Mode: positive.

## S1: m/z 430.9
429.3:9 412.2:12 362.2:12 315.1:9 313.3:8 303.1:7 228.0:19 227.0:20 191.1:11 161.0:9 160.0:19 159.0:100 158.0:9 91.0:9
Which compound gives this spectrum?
Likely inorganic or metal-containing ion. A better scan would help confirm this. Retention 11.3 min.

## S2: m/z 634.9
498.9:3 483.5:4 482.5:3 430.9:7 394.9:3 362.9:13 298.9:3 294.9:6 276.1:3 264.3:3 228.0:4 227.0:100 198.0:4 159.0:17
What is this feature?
Likely inorganic or metal-containing ion. Retention 12.8 min.

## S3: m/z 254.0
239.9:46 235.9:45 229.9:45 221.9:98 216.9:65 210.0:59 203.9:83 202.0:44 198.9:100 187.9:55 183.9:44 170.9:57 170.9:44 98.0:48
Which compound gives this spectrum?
Likely inorganic or metal-containing ion. Retention 13.7 min.

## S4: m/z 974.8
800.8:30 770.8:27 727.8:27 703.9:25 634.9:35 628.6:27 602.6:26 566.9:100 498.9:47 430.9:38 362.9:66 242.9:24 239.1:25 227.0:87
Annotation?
Tentative composition C63H108NO6+. Retention 11.3 min.

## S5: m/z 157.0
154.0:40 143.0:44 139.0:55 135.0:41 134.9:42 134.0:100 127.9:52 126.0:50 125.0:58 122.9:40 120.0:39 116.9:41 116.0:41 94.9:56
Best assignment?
Likely inorganic or metal-containing ion. Retention 13.6 min.

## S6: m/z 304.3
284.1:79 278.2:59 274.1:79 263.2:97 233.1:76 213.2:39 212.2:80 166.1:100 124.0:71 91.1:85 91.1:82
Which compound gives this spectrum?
Tentative composition C21H38N+. Retention 11.1 min.

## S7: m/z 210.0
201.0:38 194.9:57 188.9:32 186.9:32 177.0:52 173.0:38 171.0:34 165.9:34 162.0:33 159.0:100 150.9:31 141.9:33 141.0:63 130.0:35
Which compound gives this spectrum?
Likely inorganic or metal-containing ion. Retention 13.5 min.

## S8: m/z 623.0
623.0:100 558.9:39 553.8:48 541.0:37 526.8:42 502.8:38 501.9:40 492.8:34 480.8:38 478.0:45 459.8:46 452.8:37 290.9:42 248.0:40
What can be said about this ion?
Likely inorganic or metal-containing ion. Retention 14.0 min.

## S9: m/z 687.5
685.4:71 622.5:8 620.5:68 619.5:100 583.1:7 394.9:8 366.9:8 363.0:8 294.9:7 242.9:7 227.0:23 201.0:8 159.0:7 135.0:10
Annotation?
Likely inorganic or metal-containing ion. Retention 11.8 min.

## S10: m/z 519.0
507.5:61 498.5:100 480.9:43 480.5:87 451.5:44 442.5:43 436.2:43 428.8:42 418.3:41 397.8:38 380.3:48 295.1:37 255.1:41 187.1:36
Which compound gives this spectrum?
Likely inorganic or metal-containing ion. Retention 13.5 min.

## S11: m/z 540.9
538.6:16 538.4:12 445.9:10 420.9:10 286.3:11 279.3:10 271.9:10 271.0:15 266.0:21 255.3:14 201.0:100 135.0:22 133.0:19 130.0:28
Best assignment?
Likely inorganic or metal-containing ion. Retention 12.3 min.

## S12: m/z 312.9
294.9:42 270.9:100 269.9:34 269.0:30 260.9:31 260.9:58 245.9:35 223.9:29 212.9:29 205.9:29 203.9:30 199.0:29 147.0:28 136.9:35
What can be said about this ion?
Likely inorganic or metal-containing ion. Retention 13.8 min.

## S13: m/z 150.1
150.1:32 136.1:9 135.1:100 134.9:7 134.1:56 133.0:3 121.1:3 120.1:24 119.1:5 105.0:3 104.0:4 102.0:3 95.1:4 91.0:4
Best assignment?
Ion formula C10H16N+; adduct and structure open. Retention 14.0 min.

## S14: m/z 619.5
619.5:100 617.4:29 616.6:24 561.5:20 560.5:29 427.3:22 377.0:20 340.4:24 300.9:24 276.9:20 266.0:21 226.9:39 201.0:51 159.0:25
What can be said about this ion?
Likely inorganic or metal-containing ion. Retention 11.0 min.

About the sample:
Source: Homo sapiens
Acquired on: maXis
Preparation in this study: Sputum extracted sequentially with ethyl acetate then methanol, dried, redissolved in methanol. Bruker maXis qTOF, water/acetonitrile gradient with 0.1% formic acid, positive mode data-dependent MS/MS.
Study design: Longitudinal sputum samples from a single cystic fibrosis patient over about four years, covering four pulmonary exacerbation events. The study asks whether lipids and other metabolites track exacerbation, treatment and stable states in this individual.
Extract: ethyl acetate then methanol
Material: sputum
Clinical group: cystic fibrosis
Method: maXis qTOF, positive mode
Dataset: 4y longitudinal
